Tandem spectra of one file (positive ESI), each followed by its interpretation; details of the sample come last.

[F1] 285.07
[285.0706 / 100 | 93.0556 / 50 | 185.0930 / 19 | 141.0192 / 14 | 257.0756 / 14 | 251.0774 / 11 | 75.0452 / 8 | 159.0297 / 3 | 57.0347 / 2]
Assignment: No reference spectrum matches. Formula: undetermined. Small ions: 159.0297 C6H7O5+, 141.0192 C6H5O4+, 93.0556 C3H9O3+. Elutes at 813 s.

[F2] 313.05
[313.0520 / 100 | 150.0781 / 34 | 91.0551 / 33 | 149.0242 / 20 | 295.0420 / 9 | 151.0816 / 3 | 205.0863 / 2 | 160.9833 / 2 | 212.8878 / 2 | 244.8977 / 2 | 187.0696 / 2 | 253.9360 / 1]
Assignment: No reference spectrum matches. Formula: undetermined. Small ions: 91.0551 C7H7+. Elutes at 815 s.

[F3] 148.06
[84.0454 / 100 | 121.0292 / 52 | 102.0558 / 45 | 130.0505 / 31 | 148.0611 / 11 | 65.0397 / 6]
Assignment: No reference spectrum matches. Formula: undetermined. Small ions: 130.0505 C5H8NO3+, 102.0558 C4H8NO2+, 84.0454 C4H6NO+. Elutes at 821 s.

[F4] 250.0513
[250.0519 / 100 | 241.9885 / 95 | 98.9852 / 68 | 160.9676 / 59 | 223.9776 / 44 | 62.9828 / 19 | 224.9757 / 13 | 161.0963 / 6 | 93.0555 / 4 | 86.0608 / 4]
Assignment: Likely inorganic or metal-containing ion. Estimated probability 0.80. Elutes at 821 s.

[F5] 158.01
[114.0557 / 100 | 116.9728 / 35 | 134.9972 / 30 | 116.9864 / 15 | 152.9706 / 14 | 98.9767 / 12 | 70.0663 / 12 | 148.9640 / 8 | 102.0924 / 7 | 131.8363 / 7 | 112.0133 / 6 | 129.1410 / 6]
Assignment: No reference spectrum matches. Formula: undetermined. Elutes at 823 s.

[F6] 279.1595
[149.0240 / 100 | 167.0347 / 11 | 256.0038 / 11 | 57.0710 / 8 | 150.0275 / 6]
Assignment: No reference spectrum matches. Formula: undetermined. Elutes at 825 s.

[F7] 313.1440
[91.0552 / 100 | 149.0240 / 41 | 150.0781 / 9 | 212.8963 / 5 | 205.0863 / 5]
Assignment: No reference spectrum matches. Formula: undetermined. Small ions: 150.0781 C6H8N5+, 91.0552 C7H7+. Elutes at 831 s.

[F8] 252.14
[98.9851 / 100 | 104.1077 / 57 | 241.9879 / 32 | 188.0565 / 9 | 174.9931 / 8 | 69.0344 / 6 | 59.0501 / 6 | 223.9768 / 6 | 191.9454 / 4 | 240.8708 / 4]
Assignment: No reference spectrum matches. Formula: undetermined. Small ions: 104.1077 C5H14NO+, 69.0344 C4H5O+. Elutes at 839 s.

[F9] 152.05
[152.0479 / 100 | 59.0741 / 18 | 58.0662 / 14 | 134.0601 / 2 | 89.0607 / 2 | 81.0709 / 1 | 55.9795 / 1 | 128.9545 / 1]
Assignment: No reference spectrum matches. Formula: undetermined. Small ions: 89.0607 C4H9O2+. Elutes at 845 s.

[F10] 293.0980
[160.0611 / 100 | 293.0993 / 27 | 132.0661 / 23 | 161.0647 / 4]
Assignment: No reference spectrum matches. Formula: undetermined. Small ions: 160.0611 C6H10NO4+, 132.0661 C5H10NO3+. Elutes at 866 s.

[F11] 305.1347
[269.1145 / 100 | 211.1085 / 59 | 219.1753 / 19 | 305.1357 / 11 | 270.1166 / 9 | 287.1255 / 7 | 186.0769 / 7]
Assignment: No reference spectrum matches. Formula: undetermined. Elutes at 869 s.

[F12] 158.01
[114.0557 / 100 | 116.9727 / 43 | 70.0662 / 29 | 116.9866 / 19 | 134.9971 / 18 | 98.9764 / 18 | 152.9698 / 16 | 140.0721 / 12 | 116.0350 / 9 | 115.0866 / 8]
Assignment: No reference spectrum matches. Formula: undetermined. Elutes at 874 s.

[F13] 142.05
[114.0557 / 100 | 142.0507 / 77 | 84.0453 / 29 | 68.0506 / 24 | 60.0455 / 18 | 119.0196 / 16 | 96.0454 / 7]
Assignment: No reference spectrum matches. Formula: undetermined. Small ions: 114.0557 C5H8NO2+, 96.0454 C5H6NO+, 84.0453 C4H6NO+. Elutes at 877 s.

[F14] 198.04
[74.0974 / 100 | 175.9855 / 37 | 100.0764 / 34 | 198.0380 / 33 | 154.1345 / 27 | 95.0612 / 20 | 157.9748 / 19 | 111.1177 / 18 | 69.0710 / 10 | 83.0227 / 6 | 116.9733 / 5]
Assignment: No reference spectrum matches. Formula: undetermined. Elutes at 890 s.

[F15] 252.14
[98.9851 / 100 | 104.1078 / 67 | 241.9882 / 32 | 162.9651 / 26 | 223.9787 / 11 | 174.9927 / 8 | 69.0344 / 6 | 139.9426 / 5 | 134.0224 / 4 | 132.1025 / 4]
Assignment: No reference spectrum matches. Formula: undetermined. Small ions: 104.1078 C5H14NO+, 69.0344 C4H5O+. Elutes at 893 s.

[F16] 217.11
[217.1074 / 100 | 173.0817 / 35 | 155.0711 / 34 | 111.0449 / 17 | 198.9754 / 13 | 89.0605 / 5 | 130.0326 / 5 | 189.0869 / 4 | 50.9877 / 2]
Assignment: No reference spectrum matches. Formula: undetermined. Elutes at 894 s.

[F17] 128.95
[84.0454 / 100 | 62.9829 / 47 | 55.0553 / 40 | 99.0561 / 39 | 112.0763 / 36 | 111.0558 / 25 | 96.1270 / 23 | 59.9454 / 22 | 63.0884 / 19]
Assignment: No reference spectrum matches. Formula: undetermined. Elutes at 895 s.

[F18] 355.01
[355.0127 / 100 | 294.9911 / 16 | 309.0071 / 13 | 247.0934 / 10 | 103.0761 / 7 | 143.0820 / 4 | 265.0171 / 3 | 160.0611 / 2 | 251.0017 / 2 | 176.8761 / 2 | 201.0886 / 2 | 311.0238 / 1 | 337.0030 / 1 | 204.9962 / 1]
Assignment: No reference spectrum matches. Formula: undetermined. Small ions: 143.0820 C6H11N2O2+, 103.0761 C5H11O2+. Elutes at 897 s.

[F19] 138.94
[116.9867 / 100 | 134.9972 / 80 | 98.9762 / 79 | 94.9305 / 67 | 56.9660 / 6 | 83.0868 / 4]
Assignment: Likely inorganic or metal-containing ion. Estimated probability 0.80. Elutes at 899 s.

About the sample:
Source: Rhodospirillales_bacterium
MS platform: Q Exactive
Preparation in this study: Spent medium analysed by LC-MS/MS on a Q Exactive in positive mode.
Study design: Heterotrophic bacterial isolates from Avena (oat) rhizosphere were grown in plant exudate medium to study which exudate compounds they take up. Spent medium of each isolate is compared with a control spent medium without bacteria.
Material: spent medium
Method: Q Exactive, positive mode, LC-MS/MS
Treatment: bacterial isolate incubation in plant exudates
Strain: URHD0017
Project: Avena isolates exudates uptake
